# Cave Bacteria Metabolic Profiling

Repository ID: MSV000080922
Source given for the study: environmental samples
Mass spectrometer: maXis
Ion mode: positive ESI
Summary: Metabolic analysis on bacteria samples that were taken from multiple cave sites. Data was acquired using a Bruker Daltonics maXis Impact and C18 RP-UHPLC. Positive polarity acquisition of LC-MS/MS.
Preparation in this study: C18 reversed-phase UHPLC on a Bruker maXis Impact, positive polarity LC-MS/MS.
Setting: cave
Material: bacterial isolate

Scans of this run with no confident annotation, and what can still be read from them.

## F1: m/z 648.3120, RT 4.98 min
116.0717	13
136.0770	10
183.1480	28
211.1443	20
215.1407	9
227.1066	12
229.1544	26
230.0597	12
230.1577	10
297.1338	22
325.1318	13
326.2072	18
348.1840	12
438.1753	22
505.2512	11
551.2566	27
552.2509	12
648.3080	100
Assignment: Ion C31H43N7NaO7+, likely [M+Na]+ of C31H43N7O7; structure open. This ion alone may not settle the call. Estimated probability 0.72.
Assigned peaks: 116.0717 C5H10NO2+; 136.0770 C8H10NO+; 648.3080 precursor

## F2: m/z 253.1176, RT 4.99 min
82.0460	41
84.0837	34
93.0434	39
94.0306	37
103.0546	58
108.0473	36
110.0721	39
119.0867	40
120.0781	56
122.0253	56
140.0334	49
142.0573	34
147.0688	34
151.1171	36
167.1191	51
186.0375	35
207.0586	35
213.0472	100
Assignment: Tentative composition C12H17N2O4+. This scan alone may not settle the call. Much of the strong signal is not assigned to this ion.

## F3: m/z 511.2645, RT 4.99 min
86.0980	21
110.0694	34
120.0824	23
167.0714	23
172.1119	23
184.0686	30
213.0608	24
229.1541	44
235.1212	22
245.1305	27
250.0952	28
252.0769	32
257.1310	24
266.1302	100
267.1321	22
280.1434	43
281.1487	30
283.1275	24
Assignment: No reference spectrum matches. No formula scored well. By mass alone: 86.0980 C5H12N+.

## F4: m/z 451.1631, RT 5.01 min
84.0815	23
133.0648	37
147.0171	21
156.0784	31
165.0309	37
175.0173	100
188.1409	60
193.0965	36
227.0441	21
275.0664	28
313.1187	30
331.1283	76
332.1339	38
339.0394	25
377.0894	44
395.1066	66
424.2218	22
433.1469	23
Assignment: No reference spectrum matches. No formula scored well. By mass alone: 84.0815 C5H10N+.

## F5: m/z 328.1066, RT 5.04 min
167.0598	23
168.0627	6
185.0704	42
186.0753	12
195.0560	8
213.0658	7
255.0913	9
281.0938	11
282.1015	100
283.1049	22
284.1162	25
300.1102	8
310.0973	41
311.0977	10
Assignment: Ion C20H14N3O2+, likely [M+H]+ of C20H13N3O2; structure open. Estimated probability 0.83.
Ranked candidates for C20H13N3O2 [M+H]+: 1-(1H-indol-3-yl)-9H-pyrido[3,4-b]indole-3-carboxylic acid, O=C(O)c1cc2c([nH]c3ccccc32)c(-c2c[nH]c3ccccc23)n1: 0.45; Bisindolylmaleimide, O=C1N=C(O)C(c2c[nH]c3ccccc23)=C1c1c[nH]c2ccccc12: 0.03; none of these: 0.52
Assigned peaks: 167.0598 C11H7N2+; 185.0704 C11H9N2O+; 195.0560 C12H7N2O+; 213.0658 C12H9N2O2+; 255.0913 C18H11N2+ loss of C2H3NO2; 282.1015 C19H12N3+ loss of CH2O2; 284.1162 C19H14N3+ loss of CO2; 300.1102 C19H14N3O+ loss of CO; 310.0973 C20H12N3O+ loss of H2O

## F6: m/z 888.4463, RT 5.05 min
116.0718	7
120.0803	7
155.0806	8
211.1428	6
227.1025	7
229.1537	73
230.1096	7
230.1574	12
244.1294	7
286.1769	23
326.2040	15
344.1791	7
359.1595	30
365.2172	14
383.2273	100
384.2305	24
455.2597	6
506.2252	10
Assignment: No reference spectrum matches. No formula scored well. By mass alone: 116.0718 C5H10NO2+.

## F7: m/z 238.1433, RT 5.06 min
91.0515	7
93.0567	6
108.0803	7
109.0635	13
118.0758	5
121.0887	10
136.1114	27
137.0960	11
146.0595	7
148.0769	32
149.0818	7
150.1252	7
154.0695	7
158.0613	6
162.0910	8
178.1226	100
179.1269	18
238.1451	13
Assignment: Ion C13H20NO3+, likely [M+H]+ of C13H19NO3; structure open. This scan alone may not settle the call. Estimated probability 0.83.
Assigned peaks: 108.0803 C7H10N+; 109.0635 C7H9O+; 136.1114 C9H14N+; 137.0960 C9H13O+; 148.0769 C9H10NO+ loss of C4H10O2; 158.0613 C10H8NO+ loss of C3H12O2; 162.0910 C10H12NO+ loss of C3H8O2; 178.1226 C11H16NO+ loss of C2H4O2; 238.1451 precursor

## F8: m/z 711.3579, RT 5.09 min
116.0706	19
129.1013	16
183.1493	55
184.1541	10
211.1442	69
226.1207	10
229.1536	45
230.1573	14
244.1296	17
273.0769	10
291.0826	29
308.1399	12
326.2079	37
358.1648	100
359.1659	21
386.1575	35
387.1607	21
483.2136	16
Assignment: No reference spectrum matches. No formula scored well. By mass alone: 116.0706 C5H10NO2+.

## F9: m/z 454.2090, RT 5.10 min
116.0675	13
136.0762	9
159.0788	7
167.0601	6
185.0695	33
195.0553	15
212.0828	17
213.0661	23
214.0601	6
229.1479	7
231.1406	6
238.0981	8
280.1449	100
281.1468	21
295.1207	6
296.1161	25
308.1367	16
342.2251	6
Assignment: Tentative composition C23H28N5O5+. This ion alone may not settle the call. Estimated probability 0.84.
Assigned peaks: 136.0762 C8H10NO+; 167.0601 C11H7N2+; 195.0553 C12H7N2O+; 212.0828 C12H10N3O+; 213.0661 C12H9N2O2+; 214.0601 C11H8N3O2+; 231.1406 C15H19O2+; 238.0981 C14H12N3O+; 280.1449 C17H18N3O+

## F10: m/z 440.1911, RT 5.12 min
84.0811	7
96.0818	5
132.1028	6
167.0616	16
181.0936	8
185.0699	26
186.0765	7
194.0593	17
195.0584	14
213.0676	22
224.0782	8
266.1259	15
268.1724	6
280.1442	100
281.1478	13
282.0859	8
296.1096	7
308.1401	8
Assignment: Ion C22H26N5O5+, likely [M+H]+ of C22H25N5O5; structure open. This scan alone may not settle the call. Estimated probability 0.74.
Ranked candidates for C22H25N5O5 [M+H]+: CC(C)CC(NC(=O)c1cc2c(cn1)[nH]c1ccccc12)C(=O)NC(CC(N)=O)C(=O)O (in silico): 0.13; none of these: 0.87
Assigned peaks: 84.0811 C5H10N+; 96.0818 C6H10N+; 132.1028 C6H14NO2+; 167.0616 C11H7N2+; 181.0936 C4H13N4O4+; 185.0699 C11H9N2O+; 194.0593 C13H8NO+; 224.0782 C8H10N5O3+; 268.1724 C18H22NO+; 280.1442 C17H18N3O+; 308.1401 C18H18N3O2+

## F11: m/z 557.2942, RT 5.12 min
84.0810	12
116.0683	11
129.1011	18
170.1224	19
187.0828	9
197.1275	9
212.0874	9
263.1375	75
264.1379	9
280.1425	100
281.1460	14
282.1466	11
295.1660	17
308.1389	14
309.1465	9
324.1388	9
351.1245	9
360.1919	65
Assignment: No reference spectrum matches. No formula scored well. By mass alone: 84.0810 C5H10N+.

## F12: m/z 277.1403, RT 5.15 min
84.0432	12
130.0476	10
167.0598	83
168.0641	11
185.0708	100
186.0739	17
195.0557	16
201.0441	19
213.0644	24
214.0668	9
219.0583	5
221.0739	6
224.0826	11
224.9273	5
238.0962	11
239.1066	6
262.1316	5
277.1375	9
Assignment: Tentative composition C14H22NaO4+. This ion alone may not settle the call. Much of the strong signal is not assigned to this ion.

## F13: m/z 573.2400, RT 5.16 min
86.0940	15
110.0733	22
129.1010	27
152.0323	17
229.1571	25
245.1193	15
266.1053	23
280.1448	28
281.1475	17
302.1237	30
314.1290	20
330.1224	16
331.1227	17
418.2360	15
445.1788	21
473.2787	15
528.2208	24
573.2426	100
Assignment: Ion C28H34N6NaO6+, likely [M+Na]+ of C28H34N6O6; structure open. Class: Carboxylic acids and derivatives. This ion alone may not settle the call. Estimated probability 0.86.
Assigned peaks: 152.0323 C5H7NNaO3+; 528.2208 C27H31N5NaO5+ loss of CH3NO; 573.2426 precursor

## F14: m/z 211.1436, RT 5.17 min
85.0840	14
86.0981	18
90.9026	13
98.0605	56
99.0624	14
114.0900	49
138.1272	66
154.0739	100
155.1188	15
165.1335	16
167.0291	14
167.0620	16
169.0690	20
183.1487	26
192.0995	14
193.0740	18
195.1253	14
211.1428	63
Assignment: [M+H]+ of C11H18N2O2; a weak lead is Cyclo(proline-leucine), CC(C)CC1NC(=O)C2CCCN2C1=O or something close to it. Estimated probability 0.57.
Ranked candidates for C11H18N2O2 [M+H]+: Cyclo(proline-leucine), CC(C)CC1NC(=O)C2CCCN2C1=O: 0.57; none of these: 0.43
Assigned peaks: 86.0981 C5H12N+; 98.0605 C5H8NO+; 114.0900 C6H12NO+ loss of C5H7NO; 138.1272 C9H16N+ loss of C2H3NO2; 155.1188 C8H15N2O+ loss of C3H4O; 183.1487 C10H19N2O+ loss of CO; 211.1428 precursor

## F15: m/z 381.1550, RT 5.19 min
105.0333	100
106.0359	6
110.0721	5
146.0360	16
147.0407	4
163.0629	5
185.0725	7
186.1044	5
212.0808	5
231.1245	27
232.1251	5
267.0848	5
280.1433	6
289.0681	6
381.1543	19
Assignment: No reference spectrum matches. Formula candidates: C20H21N4O4+ (score 0.19, explains 96%).

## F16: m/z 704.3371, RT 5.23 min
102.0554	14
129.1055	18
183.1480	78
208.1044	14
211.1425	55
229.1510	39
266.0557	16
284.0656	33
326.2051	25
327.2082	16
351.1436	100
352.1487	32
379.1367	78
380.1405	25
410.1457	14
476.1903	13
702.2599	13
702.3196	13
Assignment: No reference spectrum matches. No formula scored well. By mass alone: 102.0554 C4H8NO2+.

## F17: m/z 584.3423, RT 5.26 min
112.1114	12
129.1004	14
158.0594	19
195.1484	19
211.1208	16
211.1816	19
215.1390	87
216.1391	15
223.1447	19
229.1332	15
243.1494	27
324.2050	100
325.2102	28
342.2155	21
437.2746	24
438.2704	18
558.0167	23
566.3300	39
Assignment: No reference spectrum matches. No formula scored well. Neutral losses: H2O to 566.3300. By mass alone: 112.1114 C7H14N+.

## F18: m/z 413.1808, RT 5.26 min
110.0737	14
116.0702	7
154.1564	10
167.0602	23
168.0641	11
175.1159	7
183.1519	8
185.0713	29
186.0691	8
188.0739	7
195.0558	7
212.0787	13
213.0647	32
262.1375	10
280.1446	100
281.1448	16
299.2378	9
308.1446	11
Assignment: Ion C21H25N4O5+, likely [M+H]+ of C21H24N4O5; structure open. This scan alone may not settle the call. Estimated probability 0.73.
Assigned peaks: 116.0702 C5H10NO2+; 167.0602 C11H7N2+; 185.0713 C11H9N2O+; 195.0558 C12H7N2O+; 213.0647 C12H9N2O2+; 280.1446 C17H18N3O+

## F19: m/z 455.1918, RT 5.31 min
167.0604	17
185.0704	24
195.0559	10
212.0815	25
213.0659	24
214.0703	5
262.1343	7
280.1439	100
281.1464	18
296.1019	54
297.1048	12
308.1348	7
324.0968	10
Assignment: Tentative composition C23H27N4O6+. Estimated probability 0.53.
Assigned peaks: 167.0604 C11H7N2+; 185.0704 C11H9N2O+; 195.0559 C12H7N2O+; 212.0815 C12H10N3O+; 213.0659 C12H9N2O2+; 262.1343 C17H16N3+; 280.1439 C17H18N3O+; 296.1019 C16H14N3O3+; 324.0968 C17H14N3O4+

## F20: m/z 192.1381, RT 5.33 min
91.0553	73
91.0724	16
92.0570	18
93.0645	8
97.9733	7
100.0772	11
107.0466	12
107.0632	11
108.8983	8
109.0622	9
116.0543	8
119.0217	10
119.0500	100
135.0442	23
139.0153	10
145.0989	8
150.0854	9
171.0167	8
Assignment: [M+H]+ of C12H17NO; best candidate, uncertain: DEET, CCN(CC)C(=O)c1cccc(C)c1. Class: Benzene and substituted derivatives. Estimated probability 0.57.
Ranked candidates for C12H17NO [M+H]+: DEET, CCN(CC)C(=O)c1cccc(C)c1: 0.57; none of these: 0.43
Assigned peaks: 91.0553 C7H7+; 100.0772 C5H10NO+ loss of C7H8; 119.0500 C8H7O+ loss of C4H11N

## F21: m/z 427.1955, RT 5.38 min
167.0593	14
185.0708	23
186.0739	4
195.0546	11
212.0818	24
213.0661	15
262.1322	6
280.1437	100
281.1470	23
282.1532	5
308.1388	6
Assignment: [M+H]+ of C22H26N4O5; a weak lead is CCC(C)C(NC(=O)c1cc2c(cn1)[nH]c1ccccc12)C(=O)NC(C(=O)O)C(C)O or something close to it. Class: Carboxylic acids and derivatives. Estimated probability 0.50.
Ranked candidates for C22H26N4O5 [M+H]+: CC(C)CC(NC(=O)c1cc2c(cn1)[nH]c1ccccc12)C(=O)NC(C(=O)O)C(C)O: 0.30; CCC(C)C(NC(=O)c1cc2c(cn1)[nH]c1ccccc12)C(=O)NC(C(=O)O)C(C)O: 0.29; none of these: 0.41
Assigned peaks: 167.0593 C11H7N2+; 185.0708 C11H9N2O+; 195.0546 C12H7N2O+; 212.0818 C12H10N3O+; 213.0661 C12H9N2O2+; 262.1322 C17H16N3+; 280.1437 C17H18N3O+; 308.1388 C18H18N3O2+

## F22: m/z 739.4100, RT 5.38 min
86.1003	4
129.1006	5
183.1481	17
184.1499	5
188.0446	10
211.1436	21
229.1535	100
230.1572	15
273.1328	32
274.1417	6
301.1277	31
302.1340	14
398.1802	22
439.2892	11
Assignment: Ion C37H55N8O8+, likely [M+H]+ of C37H54N8O8; structure open. Estimated probability 0.80.
Assigned peaks: 188.0446 C9H6N3O2+

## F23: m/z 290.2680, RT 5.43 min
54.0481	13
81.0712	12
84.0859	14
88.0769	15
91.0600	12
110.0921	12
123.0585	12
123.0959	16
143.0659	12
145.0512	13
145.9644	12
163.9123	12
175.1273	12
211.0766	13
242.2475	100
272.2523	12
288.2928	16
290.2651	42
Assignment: Tentative composition C16H36NO3+. This scan alone may not settle the call. Much of the strong signal is not assigned to this ion.

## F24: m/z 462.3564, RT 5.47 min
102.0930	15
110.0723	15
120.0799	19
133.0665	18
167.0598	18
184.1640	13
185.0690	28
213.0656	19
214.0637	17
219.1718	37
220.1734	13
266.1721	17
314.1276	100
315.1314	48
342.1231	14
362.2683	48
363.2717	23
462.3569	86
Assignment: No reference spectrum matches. No formula scored well. By mass alone: 102.0930 C5H12NO+.

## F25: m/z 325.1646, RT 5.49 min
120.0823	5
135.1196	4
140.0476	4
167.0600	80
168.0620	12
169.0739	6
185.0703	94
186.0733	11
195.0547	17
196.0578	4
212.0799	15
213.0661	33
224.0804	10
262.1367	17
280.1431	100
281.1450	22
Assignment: Ion C18H21N4O2+, likely [M+H]+ of C18H20N4O2; structure open. Estimated probability 0.83.
Assigned peaks: 120.0823 C8H10N+; 167.0600 C11H7N2+; 169.0739 C6H9N4O2+; 185.0703 C11H9N2O+; 195.0547 C12H7N2O+; 212.0799 C12H10N3O+; 213.0661 C12H9N2O2+; 224.0804 C13H10N3O+; 262.1367 C17H16N3+ loss of CH5NO2; 280.1431 C17H18N3O+ loss of CH3NO
